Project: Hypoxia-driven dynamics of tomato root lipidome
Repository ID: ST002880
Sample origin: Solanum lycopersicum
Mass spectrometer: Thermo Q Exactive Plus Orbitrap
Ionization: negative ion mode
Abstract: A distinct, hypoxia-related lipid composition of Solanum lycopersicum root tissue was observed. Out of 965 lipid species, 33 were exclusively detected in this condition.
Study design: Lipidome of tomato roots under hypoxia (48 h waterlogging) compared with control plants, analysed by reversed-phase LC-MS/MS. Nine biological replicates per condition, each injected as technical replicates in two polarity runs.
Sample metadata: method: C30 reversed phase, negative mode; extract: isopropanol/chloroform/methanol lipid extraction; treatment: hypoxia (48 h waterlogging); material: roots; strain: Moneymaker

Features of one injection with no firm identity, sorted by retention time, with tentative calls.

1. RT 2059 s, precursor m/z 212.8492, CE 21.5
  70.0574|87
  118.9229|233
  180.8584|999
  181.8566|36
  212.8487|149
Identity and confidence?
Likely inorganic or metal-containing ion. The spectrum may be mixed.

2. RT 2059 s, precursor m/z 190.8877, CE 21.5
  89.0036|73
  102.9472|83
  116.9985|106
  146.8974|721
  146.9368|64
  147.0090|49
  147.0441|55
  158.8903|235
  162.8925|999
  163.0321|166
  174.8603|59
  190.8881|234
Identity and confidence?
Likely inorganic or metal-containing ion.

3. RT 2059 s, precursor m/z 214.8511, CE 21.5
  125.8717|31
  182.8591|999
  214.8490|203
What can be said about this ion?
Likely inorganic or metal-containing ion. A better scan would help confirm this. The spectrum may be mixed.

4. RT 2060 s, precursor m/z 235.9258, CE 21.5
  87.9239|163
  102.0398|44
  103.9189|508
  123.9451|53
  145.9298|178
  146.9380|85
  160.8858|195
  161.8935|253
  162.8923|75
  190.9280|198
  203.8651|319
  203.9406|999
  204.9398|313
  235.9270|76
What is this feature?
Likely inorganic or metal-containing ion.

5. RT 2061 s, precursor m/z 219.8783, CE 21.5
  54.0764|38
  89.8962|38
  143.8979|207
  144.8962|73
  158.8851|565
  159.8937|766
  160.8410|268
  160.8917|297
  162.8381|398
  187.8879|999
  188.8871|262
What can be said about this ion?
Likely inorganic or metal-containing ion.

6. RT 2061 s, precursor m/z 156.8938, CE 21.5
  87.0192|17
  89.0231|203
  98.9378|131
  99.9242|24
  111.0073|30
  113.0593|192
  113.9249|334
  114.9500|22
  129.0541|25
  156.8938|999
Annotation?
Likely inorganic or metal-containing ion. The spectrum may be mixed.

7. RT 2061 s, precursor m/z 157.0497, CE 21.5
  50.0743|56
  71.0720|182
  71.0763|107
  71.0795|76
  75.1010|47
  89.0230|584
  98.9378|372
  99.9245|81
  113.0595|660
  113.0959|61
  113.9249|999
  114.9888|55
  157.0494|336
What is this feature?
Likely inorganic or metal-containing ion. A better scan would help confirm this. The spectrum may be mixed.

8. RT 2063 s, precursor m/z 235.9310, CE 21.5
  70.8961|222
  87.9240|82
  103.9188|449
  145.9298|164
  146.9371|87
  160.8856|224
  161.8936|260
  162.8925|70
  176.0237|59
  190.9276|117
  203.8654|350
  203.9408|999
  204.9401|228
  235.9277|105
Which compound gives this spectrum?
Likely inorganic or metal-containing ion. The spectrum may be mixed.

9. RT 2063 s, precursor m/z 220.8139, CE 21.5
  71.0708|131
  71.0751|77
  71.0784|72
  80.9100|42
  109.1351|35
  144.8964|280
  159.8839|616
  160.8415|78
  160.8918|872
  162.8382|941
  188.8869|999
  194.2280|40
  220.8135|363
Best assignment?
Likely inorganic or metal-containing ion. The spectrum may be mixed.

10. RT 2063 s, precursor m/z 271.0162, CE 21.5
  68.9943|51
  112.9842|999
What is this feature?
Likely inorganic or metal-containing ion.

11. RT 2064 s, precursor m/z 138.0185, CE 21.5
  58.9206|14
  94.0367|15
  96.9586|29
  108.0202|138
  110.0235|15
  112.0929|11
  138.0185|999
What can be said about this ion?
Likely inorganic or metal-containing ion. A better scan would help confirm this.

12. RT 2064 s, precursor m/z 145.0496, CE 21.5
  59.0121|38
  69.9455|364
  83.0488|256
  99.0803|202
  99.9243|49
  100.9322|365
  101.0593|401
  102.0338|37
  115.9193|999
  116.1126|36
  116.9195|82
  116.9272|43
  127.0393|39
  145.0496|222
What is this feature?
Likely inorganic or metal-containing ion. A better scan would help confirm this. The spectrum may be mixed.

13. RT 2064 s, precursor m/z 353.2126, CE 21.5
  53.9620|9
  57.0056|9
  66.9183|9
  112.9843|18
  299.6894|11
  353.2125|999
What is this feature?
The ion is C23H29O3-. A better scan would help confirm this.

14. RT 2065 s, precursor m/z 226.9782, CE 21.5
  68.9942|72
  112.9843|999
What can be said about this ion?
Likely inorganic or metal-containing ion. A better scan would help confirm this.

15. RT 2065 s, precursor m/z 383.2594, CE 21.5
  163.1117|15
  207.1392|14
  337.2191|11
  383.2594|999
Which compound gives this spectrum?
The ion is C25H35O3-. A better scan would help confirm this.

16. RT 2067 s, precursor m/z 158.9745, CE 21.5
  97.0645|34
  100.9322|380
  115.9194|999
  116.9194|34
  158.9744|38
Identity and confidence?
Likely inorganic or metal-containing ion.

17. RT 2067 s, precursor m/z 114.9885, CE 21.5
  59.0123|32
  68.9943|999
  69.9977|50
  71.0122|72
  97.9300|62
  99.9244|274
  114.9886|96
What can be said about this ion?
Likely inorganic or metal-containing ion. A better scan would help confirm this.

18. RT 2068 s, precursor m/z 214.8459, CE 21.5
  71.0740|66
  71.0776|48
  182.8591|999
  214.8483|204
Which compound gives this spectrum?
Likely inorganic or metal-containing ion. A better scan would help confirm this. The spectrum may be mixed.

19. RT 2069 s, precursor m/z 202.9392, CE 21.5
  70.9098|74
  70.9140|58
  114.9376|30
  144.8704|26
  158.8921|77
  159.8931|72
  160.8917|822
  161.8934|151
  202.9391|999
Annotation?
Likely inorganic or metal-containing ion.

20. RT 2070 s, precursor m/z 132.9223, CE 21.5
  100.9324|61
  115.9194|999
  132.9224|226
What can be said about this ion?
Likely inorganic or metal-containing ion. A better scan would help confirm this.

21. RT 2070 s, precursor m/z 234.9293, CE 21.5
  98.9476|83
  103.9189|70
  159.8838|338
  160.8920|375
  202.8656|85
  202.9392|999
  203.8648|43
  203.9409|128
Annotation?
Likely inorganic or metal-containing ion.

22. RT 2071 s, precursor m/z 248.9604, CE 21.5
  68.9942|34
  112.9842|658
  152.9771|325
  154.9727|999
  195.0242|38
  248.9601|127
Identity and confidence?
Likely inorganic or metal-containing ion.

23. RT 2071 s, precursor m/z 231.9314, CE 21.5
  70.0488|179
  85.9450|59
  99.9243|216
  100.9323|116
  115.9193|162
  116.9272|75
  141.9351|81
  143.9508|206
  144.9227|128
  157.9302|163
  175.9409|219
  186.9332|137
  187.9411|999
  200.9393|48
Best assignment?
Likely inorganic or metal-containing ion.

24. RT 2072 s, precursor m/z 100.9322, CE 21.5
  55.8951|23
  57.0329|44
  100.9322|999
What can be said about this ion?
Likely inorganic or metal-containing ion. A better scan would help confirm this.

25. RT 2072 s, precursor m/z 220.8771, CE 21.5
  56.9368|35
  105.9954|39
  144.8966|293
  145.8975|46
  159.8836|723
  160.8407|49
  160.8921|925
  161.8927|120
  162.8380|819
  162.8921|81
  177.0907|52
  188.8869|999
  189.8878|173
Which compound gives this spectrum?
Likely inorganic or metal-containing ion.

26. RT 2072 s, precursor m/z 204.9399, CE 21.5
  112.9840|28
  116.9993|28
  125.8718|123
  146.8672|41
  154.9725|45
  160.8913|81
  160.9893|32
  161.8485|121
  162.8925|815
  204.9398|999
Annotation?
Likely inorganic or metal-containing ion.

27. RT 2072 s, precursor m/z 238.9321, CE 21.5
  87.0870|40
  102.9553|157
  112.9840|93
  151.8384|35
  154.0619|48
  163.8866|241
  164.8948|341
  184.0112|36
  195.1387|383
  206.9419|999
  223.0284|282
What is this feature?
Likely inorganic or metal-containing ion.

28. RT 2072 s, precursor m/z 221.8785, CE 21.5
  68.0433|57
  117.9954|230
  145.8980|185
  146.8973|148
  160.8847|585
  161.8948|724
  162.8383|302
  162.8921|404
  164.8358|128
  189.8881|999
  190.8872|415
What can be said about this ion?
Likely inorganic or metal-containing ion.

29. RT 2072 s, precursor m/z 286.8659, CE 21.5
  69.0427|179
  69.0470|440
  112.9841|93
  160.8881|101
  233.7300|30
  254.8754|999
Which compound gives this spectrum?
Likely inorganic or metal-containing ion. A better scan would help confirm this.
